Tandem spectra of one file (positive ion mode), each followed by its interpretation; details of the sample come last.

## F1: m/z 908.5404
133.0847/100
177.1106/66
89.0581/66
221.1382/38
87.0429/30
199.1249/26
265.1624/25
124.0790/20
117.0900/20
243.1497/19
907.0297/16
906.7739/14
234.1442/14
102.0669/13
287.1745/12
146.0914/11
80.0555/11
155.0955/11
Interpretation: Best ion formula, uncertain: C48H78NO15+. This scan alone may not settle the call. Confidence 0.77. tR 4.3 min.
Peaks:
- 265.1624: C12H25O6+
- 221.1382: C10H21O5+
- 177.1106: C8H17O4+
- 133.0847: C6H13O3+
- 117.0900: C6H13O2+
- 87.0429: C4H7O2+

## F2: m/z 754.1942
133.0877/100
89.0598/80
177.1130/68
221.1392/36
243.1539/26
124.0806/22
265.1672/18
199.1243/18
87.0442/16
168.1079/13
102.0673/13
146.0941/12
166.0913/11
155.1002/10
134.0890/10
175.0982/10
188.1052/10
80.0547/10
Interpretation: Low-mass fragments fit 89.0598 C4H9O2+, 87.0442 C4H7O2+. Possible markers: 89.0598 (polyethylene glycol unit). Formula: undetermined. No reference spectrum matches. tR 4.2 min.

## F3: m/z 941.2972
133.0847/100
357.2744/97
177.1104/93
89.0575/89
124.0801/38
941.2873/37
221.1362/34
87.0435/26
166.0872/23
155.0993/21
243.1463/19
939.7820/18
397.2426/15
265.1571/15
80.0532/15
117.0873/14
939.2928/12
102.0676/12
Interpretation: Low-mass fragments fit 166.0872 C9H12NO2+, 87.0435 C4H7O2+. Formula: undetermined. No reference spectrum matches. tR 4.3 min.

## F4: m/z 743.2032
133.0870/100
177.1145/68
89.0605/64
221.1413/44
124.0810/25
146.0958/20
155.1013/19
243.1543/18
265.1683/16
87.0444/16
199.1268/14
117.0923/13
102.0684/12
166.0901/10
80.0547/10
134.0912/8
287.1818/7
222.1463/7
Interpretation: Low-mass fragments fit 146.0958 C10H12N+, 89.0605 C4H9O2+, 87.0444 C4H7O2+. Possible markers: 89.0605 (polyethylene glycol unit). Formula: undetermined. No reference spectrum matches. tR 4.2 min.

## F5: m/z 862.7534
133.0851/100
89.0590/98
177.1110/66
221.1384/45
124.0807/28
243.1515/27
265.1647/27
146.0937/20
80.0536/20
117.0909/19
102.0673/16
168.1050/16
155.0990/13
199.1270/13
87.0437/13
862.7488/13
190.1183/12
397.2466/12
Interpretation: Low-mass fragments fit 89.0590 C4H9O2+, 87.0437 C4H7O2+. Possible markers: 89.0590 (polyethylene glycol unit). Formula: undetermined. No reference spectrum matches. tR 4.3 min.

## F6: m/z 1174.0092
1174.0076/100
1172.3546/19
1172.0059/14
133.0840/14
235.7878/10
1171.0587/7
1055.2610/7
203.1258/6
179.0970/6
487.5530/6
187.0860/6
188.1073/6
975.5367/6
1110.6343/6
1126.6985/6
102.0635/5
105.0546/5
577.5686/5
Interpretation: Low-mass fragments fit 105.0546 C4H9O3+. Formula: undetermined. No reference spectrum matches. tR 4.3 min.

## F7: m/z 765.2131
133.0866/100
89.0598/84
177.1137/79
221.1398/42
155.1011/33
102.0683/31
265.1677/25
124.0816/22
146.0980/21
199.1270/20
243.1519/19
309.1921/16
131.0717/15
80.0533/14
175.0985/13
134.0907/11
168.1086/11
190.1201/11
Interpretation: Low-mass fragments fit 89.0598 C4H9O2+. Possible markers: 89.0598 (polyethylene glycol unit). Formula: undetermined. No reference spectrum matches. tR 4.2 min.

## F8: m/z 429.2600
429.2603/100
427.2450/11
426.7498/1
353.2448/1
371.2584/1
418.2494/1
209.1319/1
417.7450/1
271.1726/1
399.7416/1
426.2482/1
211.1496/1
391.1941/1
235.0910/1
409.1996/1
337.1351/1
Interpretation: Best ion formula, uncertain: C24H38NaO5+. tR 4.3 min.

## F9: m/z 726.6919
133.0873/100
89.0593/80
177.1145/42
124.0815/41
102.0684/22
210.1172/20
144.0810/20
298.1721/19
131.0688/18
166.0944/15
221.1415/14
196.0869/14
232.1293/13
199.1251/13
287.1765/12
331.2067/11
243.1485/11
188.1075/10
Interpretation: Low-mass fragments fit 144.0810 C10H10N+, 89.0593 C4H9O2+. Possible markers: 89.0593 (polyethylene glycol unit). Formula: undetermined. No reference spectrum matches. tR 4.2 min.

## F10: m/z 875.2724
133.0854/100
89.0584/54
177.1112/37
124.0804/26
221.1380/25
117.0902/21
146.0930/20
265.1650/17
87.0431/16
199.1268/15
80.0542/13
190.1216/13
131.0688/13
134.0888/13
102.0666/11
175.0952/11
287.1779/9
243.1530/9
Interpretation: Low-mass fragments fit 89.0584 C4H9O2+, 87.0431 C4H7O2+. Possible markers: 89.0584 (polyethylene glycol unit). Formula: undetermined. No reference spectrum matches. tR 4.3 min.

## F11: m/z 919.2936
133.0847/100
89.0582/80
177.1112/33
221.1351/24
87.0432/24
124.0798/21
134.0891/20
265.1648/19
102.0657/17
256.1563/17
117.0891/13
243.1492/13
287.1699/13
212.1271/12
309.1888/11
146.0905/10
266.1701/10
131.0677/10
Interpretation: Low-mass fragments fit 87.0432 C4H7O2+. Formula: undetermined. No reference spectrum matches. tR 4.3 min.

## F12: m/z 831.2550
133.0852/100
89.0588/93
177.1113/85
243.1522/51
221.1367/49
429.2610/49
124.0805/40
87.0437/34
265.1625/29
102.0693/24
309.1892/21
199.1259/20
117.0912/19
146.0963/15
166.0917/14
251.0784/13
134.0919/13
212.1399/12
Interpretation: Low-mass fragments fit 146.0963 C10H12N+, 89.0588 C4H9O2+, 87.0437 C4H7O2+. Possible markers: 89.0588 (polyethylene glycol unit). Formula: undetermined. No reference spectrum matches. tR 4.3 min.

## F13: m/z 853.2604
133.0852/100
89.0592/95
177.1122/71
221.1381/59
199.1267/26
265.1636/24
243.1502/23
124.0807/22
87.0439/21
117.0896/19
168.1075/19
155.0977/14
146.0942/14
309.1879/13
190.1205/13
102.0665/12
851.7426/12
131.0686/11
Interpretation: Low-mass fragments fit 89.0592 C4H9O2+, 87.0439 C4H7O2+. Possible markers: 89.0592 (polyethylene glycol unit). Formula: undetermined. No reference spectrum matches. tR 4.3 min.

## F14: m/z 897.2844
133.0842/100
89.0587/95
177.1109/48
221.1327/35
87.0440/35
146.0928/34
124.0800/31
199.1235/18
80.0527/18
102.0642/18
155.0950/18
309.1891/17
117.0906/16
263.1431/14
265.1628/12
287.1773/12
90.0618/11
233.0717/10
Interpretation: Low-mass fragments fit 89.0587 C4H9O2+, 87.0440 C4H7O2+. Possible markers: 89.0587 (polyethylene glycol unit). Formula: undetermined. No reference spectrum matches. tR 4.3 min.

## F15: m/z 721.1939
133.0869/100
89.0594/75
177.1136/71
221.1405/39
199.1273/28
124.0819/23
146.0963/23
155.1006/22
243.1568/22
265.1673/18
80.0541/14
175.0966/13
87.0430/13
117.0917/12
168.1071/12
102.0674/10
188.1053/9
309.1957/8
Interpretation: Low-mass fragments fit 146.0963 C10H12N+, 117.0917 C6H13O2+, 89.0594 C4H9O2+, 87.0430 C4H7O2+. Possible markers: 89.0594 (polyethylene glycol unit). Formula: undetermined. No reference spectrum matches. tR 4.2 min.

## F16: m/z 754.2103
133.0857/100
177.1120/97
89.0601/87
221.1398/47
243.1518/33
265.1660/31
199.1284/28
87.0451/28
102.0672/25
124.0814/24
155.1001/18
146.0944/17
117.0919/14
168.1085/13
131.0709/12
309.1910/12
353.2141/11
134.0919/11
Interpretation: Low-mass fragments fit 117.0919 C6H13O2+, 89.0601 C4H9O2+, 87.0451 C4H7O2+. Possible markers: 89.0601 (polyethylene glycol unit). Formula: undetermined. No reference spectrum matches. tR 4.2 min.

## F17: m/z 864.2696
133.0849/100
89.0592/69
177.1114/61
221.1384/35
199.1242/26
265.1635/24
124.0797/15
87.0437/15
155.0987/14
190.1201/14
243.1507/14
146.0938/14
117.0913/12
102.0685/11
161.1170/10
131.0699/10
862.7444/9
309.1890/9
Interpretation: Low-mass fragments fit 89.0592 C4H9O2+, 87.0437 C4H7O2+. Possible markers: 89.0592 (polyethylene glycol unit). Formula: undetermined. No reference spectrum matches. tR 4.3 min.

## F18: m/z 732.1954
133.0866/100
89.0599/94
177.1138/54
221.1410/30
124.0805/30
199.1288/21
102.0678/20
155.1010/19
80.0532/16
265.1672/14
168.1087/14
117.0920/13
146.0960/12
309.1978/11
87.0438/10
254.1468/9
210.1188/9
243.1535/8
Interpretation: Best ion formula, uncertain: C37H34NO15+. This scan alone may not settle the call. Confidence 0.74. tR 4.2 min.
Peaks:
- 133.0866: C6H13O3+
- 117.0920: C6H13O2+
- 89.0599: C4H9O2+
- 87.0438: C4H7O2+

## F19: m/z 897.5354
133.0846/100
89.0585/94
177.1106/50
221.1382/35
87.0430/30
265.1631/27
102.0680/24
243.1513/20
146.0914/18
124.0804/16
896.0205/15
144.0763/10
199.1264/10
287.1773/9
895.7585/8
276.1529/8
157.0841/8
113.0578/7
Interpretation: Low-mass fragments fit 146.0914 C5H12N3O2+, 89.0585 C4H9O2+, 87.0430 C4H7O2+. Possible markers: 89.0585 (polyethylene glycol unit). Formula: undetermined. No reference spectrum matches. tR 4.3 min.

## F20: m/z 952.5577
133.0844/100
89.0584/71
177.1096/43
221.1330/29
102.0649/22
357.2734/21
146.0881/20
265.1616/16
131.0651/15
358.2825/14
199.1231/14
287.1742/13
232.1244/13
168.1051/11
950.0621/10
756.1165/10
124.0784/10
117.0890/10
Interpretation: Best ion formula, uncertain: C52H83KNO12+. This ion alone may not settle the call. Confidence 0.88. tR 4.4 min.
Peaks:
- 221.1330: C17H17+

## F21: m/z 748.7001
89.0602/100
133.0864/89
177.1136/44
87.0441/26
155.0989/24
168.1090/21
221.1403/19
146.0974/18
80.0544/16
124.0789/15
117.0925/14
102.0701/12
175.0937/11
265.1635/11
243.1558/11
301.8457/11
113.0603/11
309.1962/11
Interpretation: Low-mass fragments fit 146.0974 C10H12N+, 133.0864 C6H13O3+, 113.0603 C6H9O2+, 89.0602 C4H9O2+, 87.0441 C4H7O2+. Possible markers: 133.0864 (polyethylene glycol unit), 89.0602 (polyethylene glycol unit). Formula: undetermined. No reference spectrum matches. tR 4.2 min.

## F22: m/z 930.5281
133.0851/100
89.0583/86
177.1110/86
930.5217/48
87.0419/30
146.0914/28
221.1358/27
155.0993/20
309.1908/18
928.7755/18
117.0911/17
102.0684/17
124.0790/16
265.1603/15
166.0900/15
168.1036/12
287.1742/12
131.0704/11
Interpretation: Low-mass fragments fit 146.0914 C5H12N3O2+, 89.0583 C4H9O2+. Possible markers: 89.0583 (polyethylene glycol unit). Formula: undetermined. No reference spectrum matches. tR 4.3 min.

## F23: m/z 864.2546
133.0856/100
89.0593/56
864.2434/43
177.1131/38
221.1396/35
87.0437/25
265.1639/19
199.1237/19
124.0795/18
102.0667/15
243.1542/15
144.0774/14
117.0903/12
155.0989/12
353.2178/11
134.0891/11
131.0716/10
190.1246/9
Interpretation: Low-mass fragments fit 89.0593 C4H9O2+, 87.0437 C4H7O2+. Possible markers: 89.0593 (polyethylene glycol unit). Formula: undetermined. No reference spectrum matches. tR 4.3 min.

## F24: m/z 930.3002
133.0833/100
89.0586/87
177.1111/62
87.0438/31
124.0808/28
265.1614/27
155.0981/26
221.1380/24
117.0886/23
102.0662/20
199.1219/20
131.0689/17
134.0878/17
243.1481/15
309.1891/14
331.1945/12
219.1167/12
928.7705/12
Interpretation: Low-mass fragments fit 89.0586 C4H9O2+, 87.0438 C4H7O2+. Possible markers: 89.0586 (polyethylene glycol unit). Formula: undetermined. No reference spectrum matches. tR 4.3 min.

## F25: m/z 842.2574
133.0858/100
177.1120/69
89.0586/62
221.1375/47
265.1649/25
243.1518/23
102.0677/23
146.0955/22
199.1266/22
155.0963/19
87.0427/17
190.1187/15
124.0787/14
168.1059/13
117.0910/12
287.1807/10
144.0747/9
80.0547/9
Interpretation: Low-mass fragments fit 89.0586 C4H9O2+, 87.0427 C4H7O2+. Possible markers: 89.0586 (polyethylene glycol unit). Formula: undetermined. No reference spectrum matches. tR 4.3 min.

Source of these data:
Sample origin: Homo sapiens
Instrument: impact
Clinical group: healthy
Material: feces
Extract: ethanol-water (9:1)
Time: day 6
Method: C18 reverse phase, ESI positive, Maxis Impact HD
Dataset: Malawi Legume Study
Accession: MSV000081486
